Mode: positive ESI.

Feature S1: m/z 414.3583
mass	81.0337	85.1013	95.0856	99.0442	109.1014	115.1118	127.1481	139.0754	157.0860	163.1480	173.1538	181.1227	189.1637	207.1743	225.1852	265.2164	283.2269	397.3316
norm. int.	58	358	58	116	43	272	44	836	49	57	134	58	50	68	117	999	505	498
annotation	C5H5O+	C6H13+	C7H11+	C5H7O2+	C8H13+	C7H15O+	C9H19+	C8H11O2+	C8H13O3+	C12H19+	C10H21O2+	C11H17O2+	C14H21+	C14H23O+	C14H25O2+ (C10H23NO2 lost)	-	C17H31O3+ (C7H17NO lost)	C24H45O4+ (NH3 lost)
Result: C24H48NO4+; most likely C24H44O4 as [M+NH4]+. No structure assigned. Estimated probability 0.86. RT 11.3 min.

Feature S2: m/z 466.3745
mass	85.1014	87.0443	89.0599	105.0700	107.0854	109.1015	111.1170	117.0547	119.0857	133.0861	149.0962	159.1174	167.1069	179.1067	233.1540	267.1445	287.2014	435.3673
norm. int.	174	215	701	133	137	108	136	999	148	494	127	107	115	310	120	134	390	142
annotation	C6H13+	C4H7O2+	-	C8H9+	C8H11+	C8H13+	C8H15+	C5H9O3+	C9H11+	-	C10H13O+	C12H15+	C10H15O2+	C11H15O2+	C15H21O2+	C11H23O7+ (C13H29N lost)	-	-
Result: Tentatively CCCCCCCCCCCCCOCCOCCOCCOCCOCC(=O)OC or a related isomer (C24H48O7, [M+NH4]+). Estimated probability 0.51. RT 11.4 min.
Structure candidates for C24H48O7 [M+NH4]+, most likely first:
CCCCCCCCCCCCCOCCOCCOCCOCCOCC(=O)OC: 0.29
not listed: 0.71

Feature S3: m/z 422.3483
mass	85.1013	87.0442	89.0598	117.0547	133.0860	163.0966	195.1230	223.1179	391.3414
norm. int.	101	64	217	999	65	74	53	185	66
annotation	C6H13+	C4H7O2+	-	C5H9O3+	-	C7H15O4+	C8H19O5+	C9H19O6+ (C13H29N lost)	-
Result: Tentatively methyl 2-[2-[2-(2-tridecoxyethoxy)ethoxy]ethoxy]acetate, CCCCCCCCCCCCCOCCOCCOCCOCC(=O)OC or a related isomer (C22H44O6, [M+NH4]+). Class: Carboxylic acids and derivatives. Estimated probability 0.61. RT 11.4 min.
Structure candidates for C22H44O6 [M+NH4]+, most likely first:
methyl 2-[2-[2-(2-tridecoxyethoxy)ethoxy]ethoxy]acetate, CCCCCCCCCCCCCOCCOCCOCCOCC(=O)OC: 0.61
not listed: 0.39

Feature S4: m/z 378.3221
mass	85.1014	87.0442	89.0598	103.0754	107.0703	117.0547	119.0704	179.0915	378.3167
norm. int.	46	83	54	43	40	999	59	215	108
annotation	C6H13+	C4H7O2+	-	C5H11O2+	C4H11O3+	C5H9O3+	C5H11O3+	C7H15O5+ (C13H29N lost)	-
Result: Tentatively methyl 2-[2-(2-tridecoxyethoxy)ethoxy]acetate, CCCCCCCCCCCCCOCCOCCOCC(=O)OC or a related isomer (C20H40O5, [M+NH4]+). Estimated probability 0.54. RT 11.4 min.
Structure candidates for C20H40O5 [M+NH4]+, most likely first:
methyl 2-[2-(2-tridecoxyethoxy)ethoxy]acetate, CCCCCCCCCCCCCOCCOCCOCC(=O)OC: 0.54
not listed: 0.46

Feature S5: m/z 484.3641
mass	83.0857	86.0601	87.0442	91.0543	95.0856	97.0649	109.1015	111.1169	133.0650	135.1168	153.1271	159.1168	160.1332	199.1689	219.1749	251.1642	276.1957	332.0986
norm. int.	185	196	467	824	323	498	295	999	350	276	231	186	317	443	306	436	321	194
annotation	C6H11+	-	C4H7O2+	C7H7+	C7H11+	C6H9O+	C8H13+	C8H15+	C9H9O+	C10H15+	C10H17O+	C12H15+	C8H18NO2+	C12H23O2+	C15H23O+	C15H23O3+	-	-
Result: Tentative composition C27H50NO6+. Estimated probability 0.84. RT 11.4 min.

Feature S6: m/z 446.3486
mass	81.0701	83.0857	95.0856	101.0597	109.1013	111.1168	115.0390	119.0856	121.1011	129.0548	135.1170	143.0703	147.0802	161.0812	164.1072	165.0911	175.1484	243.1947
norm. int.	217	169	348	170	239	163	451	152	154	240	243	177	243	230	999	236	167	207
annotation	C6H9+	C6H11+	C7H11+	C5H9O2+	C8H13+	C8H15+	C5H7O3+	C9H11+	C9H13+	C6H9O3+	C10H15+	C7H11O3+	C10H11O+	C7H13O4+	C10H14NO+	C10H13O2+	C13H19+	C14H27O3+
Result: Ion formula C24H48NO6+; adduct and structure open. A better scan would help confirm this. Estimated probability 0.94. RT 11.5 min.

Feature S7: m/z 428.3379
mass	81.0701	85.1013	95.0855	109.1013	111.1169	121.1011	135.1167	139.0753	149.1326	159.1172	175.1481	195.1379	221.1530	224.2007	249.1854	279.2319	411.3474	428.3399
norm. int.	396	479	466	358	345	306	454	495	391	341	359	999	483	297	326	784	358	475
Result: Ranked ion formulas (unconfirmed): C24H46NO5+, score 0.72. If C24H46NO5+: peaks explained: 279.2319 C18H31O2+, 224.2007 C14H26NO+, 221.1530 C14H21O2+, 195.1379 C12H19O2+, 175.1481 C13H19+, 159.1172 C12H15+, 149.1326 C11H17+, 139.0753 C8H11O2+, 135.1167 C10H15+, 121.1011 C9H13+, 111.1169 C8H15+, 109.1013 C8H13+, 95.0855 C7H11+, 85.1013 C6H13+, 81.0701 C6H9+. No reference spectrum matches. RT 11.5 min.

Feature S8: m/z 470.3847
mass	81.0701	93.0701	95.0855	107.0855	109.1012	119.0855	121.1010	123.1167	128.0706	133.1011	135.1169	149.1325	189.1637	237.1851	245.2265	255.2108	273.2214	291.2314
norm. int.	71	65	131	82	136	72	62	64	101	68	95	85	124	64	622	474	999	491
annotation	C6H9+	C7H9+	C7H11+	C8H11+	C8H13+	C9H11+	C9H13+	C9H15+	-	C10H13+	C10H15+	C11H17+	C14H21+	C15H25O2+	C18H29+	C19H27+	-	-
Result: C27H52NO5+; most likely C27H48O5 as [M+NH4]+. No structure assigned. A better scan would help confirm this. Estimated probability 0.90. RT 11.5 min.

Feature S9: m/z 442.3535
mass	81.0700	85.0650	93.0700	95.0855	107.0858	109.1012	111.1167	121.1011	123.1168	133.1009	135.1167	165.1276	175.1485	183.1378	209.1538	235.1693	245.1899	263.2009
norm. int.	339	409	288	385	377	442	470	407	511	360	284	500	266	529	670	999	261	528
annotation	C6H9+	C5H9O+	C7H9+	C7H11+	C8H11+	C8H13+	C8H15+	C9H13+	C9H15+	C10H13+	C10H15+	C11H17O+	C13H19+	C11H19O2+	C13H21O2+	C15H23O2+	-	-
Result: Tentative composition C25H48NO5+. Estimated probability 0.56. RT 11.5 min.

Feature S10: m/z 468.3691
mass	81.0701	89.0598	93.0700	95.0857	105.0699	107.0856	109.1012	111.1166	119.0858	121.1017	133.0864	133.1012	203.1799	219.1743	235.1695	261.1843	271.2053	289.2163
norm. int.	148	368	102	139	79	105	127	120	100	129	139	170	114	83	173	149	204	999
annotation	C6H9+	-	C7H9+	C7H11+	C8H9+	C8H11+	C8H13+	C8H15+	C9H11+	C9H13+	-	C10H13+	C15H23+	C15H23O+	C15H23O2+	-	-	-
Result: Tentative composition C27H50NO5+. Another ion of the same compound would help confirm this. Estimated probability 0.78. RT 11.5 min.

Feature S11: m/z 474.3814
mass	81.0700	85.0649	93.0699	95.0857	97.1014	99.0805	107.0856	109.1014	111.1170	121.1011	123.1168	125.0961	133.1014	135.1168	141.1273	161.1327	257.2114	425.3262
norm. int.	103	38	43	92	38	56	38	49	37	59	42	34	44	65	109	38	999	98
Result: By mass alone: 141.1273 C9H17O+, 135.1168 C10H15+, 121.1011 C9H13+, 99.0805 C6H11O+, 95.0857 C7H11+, 81.0700 C6H9+. No confident formula. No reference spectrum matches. RT 11.5 min.

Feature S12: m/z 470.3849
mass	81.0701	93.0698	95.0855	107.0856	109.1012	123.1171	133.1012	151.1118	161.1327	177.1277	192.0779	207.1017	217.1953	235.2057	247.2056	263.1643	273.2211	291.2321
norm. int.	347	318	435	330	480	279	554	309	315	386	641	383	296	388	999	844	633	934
annotation	C6H9+	C7H9+	C7H11+	C8H11+	C8H13+	C9H15+	C10H13+	C10H15O+	C12H17+	C12H17O+	C11H12O3+•	C12H15O3+	C16H25+	C16H27O+	C17H27O+	-	-	-
Result: C27H52NO5+; most likely C27H48O5 as [M+NH4]+. No structure assigned. Class: Fatty Acyls. A better scan would help confirm this. Estimated probability 0.91. RT 11.6 min.

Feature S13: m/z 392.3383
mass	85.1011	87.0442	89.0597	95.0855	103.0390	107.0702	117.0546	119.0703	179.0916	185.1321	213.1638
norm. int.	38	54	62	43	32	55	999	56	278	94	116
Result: By mass alone: 119.0703 C5H11O3+, 117.0546 C5H9O3+, 107.0702 C4H11O3+, 89.0597 C4H9O2+, 87.0442 C4H7O2+. Ranked ion formulas (unconfirmed): C21H46NO5+, score 0.38. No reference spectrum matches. RT 11.6 min.

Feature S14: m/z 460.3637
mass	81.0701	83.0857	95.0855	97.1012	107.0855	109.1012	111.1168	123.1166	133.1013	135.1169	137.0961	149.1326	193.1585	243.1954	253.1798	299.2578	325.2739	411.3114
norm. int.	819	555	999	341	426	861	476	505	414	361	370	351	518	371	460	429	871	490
annotation	C6H9+	C6H11+	C7H11+	C7H13+	C8H11+	C8H13+	C8H15+	C9H15+	C10H13+	C10H15+	C9H13O+	C11H17+	C13H21O+	C14H27O3+	C15H25O3+	C18H35O3+ (C7H15NO3 lost)	C20H37O3+ (C5H13NO3 lost)	C24H43O5+ (CH7NO lost)
Result: Tentative composition C25H50NO6+. Estimated probability 0.59. RT 11.6 min.

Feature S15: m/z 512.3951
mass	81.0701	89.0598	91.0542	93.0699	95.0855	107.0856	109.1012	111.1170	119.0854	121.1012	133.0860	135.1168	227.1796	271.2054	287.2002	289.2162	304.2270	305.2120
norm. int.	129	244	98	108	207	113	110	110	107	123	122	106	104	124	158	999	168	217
annotation	C6H9+	-	C7H7+	C7H9+	C7H11+	C8H11+	C8H13+	C8H15+	C9H11+	C9H13+	-	C10H15+	C17H23+	C19H27O+	-	-	-	-
Result: C29H54NO6+; most likely C29H50O6 as [M+NH4]+. No structure assigned. A better scan would help confirm this. Estimated probability 0.91. RT 11.6 min.

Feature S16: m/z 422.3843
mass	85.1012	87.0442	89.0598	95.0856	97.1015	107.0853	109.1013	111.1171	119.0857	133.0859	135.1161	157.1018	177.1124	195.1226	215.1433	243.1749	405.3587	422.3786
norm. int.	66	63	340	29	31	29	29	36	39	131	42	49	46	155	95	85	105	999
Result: By mass alone: 133.0859 C6H13O3+, 119.0857 C9H11+, 111.1171 C8H15+, 109.1013 C8H13+, 107.0853 C8H11+, 97.1015 C7H13+, 95.0856 C7H11+, 89.0598 C4H9O2+, 87.0442 C4H7O2+, 85.1012 C6H13+. Possible markers: 133.0859 (polyethylene glycol unit), 89.0598 (polyethylene glycol unit). No confident formula. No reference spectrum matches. RT 11.7 min.

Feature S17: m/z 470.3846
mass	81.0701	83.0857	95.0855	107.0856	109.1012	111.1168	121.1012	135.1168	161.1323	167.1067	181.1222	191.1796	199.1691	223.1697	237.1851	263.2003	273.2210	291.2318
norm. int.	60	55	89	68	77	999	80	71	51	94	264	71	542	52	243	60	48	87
annotation	C6H9+	C6H11+	C7H11+	C8H11+	C8H13+	C8H15+	C9H13+	C10H15+	C12H17+	C10H15O2+	C11H17O2+	C14H23+	C12H23O2+	C14H23O2+	C15H25O2+	-	-	-
Result: C27H52NO5+; most likely C27H48O5 as [M+NH4]+. No structure assigned. Estimated probability 0.85. RT 11.8 min.

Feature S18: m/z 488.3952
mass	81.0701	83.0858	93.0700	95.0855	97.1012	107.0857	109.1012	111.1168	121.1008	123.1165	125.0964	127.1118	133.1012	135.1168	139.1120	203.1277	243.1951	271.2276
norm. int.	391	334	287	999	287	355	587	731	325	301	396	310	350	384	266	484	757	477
annotation	C6H9+	C6H11+	C7H9+	C7H11+	C7H13+	C8H11+	C8H13+	C8H15+	C9H13+	C9H15+	C8H13O+	C8H15O+	C10H13+	C10H15+	C9H15O+	C10H19O4+	C14H27O3+	C16H31O3+
Result: C27H54NO6+; most likely C27H50O6 as [M+NH4]+. No structure assigned. A better scan would help confirm this. Estimated probability 0.89. RT 11.8 min.

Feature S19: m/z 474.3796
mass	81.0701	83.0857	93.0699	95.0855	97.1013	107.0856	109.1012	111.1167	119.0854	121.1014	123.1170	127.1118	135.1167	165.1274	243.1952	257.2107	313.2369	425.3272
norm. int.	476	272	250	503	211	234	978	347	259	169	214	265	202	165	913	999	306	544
annotation	C6H9+	C6H11+	C7H9+	C7H11+	C7H13+	C8H11+	C8H13+	C8H15+	C9H11+	C9H13+	C9H15+	C8H15O+	C10H15+	C11H17O+	C14H27O3+	C15H29O3+	C18H33O4+ (C8H19NO2 lost)	C25H45O5+ (CH7NO lost)
Result: C26H52NO6+; most likely C26H48O6 as [M+NH4]+. No structure assigned. A better scan would help confirm this. Estimated probability 0.86. RT 11.8 min.

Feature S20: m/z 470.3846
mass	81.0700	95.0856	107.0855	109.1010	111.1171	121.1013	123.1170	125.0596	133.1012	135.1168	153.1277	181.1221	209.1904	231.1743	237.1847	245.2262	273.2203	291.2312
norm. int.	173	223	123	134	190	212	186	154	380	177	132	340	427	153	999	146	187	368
annotation	C6H9+	C7H11+	C8H11+	C8H13+	C8H15+	C9H13+	C9H15+	C7H9O2+	C10H13+	C10H15+	C10H17O+	C11H17O2+	C14H25O+	C16H23O+	C15H25O2+	C18H29+	-	-
Result: Tentative composition C27H52NO5+. Estimated probability 0.55. RT 11.8 min.

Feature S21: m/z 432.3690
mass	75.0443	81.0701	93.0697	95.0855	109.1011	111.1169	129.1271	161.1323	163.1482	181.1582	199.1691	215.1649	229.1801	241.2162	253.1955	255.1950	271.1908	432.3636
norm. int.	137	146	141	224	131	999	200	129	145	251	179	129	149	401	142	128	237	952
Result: Ranked ion formulas (unconfirmed): C24H50NO5+, score 0.78. If C24H50NO5+: main product ions: 241.2162 C15H29O2+, 229.1801 C13H25O3+, 215.1649 C12H23O3+, 199.1691 C12H23O2+, 181.1582 C12H21O+, 163.1482 C12H19+, 161.1323 C12H17+, 129.1271 C8H17O+, 111.1169 C8H15+, 109.1011 C8H13+, 95.0855 C7H11+, 93.0697 C7H9+, 81.0701 C6H9+, 75.0443 C3H7O2+. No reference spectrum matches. RT 11.9 min.

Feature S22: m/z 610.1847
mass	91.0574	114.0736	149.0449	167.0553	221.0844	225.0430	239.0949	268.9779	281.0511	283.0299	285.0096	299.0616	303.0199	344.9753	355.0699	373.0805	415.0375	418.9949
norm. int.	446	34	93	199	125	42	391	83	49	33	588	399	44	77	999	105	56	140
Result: Reads as siloxane background ion. Estimated probability 0.95. RT 12.3 min.

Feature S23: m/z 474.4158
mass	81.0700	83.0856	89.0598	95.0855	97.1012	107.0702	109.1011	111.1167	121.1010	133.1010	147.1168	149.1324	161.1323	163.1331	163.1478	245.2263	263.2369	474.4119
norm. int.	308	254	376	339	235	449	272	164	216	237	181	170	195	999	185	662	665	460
annotation	C6H9+	C6H11+	-	C7H11+	C7H13+	C4H11O3+	C8H13+	C8H15+	C9H13+	C10H13+	C11H15+	C11H17+	C12H17+	C8H19O3+	C12H19+	C18H29+	-	C27H56NO5+ precursor
Result: C27H56NO5+; most likely C27H52O5 as [M+NH4]+. No structure assigned. Estimated probability 0.87. RT 12.3 min.

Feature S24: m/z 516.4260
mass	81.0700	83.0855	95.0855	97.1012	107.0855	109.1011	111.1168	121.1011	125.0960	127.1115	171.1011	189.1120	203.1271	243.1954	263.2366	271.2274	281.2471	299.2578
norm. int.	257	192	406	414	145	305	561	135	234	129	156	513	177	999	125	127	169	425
annotation	C6H9+	C6H11+	C7H11+	C7H13+	C8H11+	C8H13+	C8H15+	C9H13+	C8H13O+	C8H15O+	C9H15O3+	C9H17O4+	C10H19O4+	C14H27O3+	C18H31O+	C16H31O3+	C18H33O2+	C18H35O3+
Result: C29H58NO6+; most likely C29H54O6 as [M+NH4]+. No structure assigned. Class: Fatty Acyls. A better scan would help confirm this. Estimated probability 0.93. RT 12.4 min.

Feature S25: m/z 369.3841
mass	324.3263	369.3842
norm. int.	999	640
annotation	C21H42NO+ (C2H7N lost)	C23H49N2O+ precursor
Result: [M+H]+ of C23H48N2O; probably Stearamidopropyl dimethylamine, CCCCCCCCCCCCCCCCCC(=O)NCCCN(C)C or a near isomer. Class: Fatty Acyls. Estimated probability 0.81. RT 12.6 min.
Structure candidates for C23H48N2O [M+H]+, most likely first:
Stearamidopropyl dimethylamine, CCCCCCCCCCCCCCCCCC(=O)NCCCN(C)C: 0.81
not listed: 0.19

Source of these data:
Source given for the study: environmental samples
Acquired on: Q Exactive
Preparation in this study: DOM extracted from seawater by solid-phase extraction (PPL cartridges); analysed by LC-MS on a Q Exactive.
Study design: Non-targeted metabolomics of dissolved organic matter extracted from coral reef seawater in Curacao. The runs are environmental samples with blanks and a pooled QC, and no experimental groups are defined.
Setting: coral reef
Material: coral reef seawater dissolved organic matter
Method: Q Exactive LC-MS
Extract: solid-phase extraction (PPL)
Title: DOM - Curacao Coral Reef
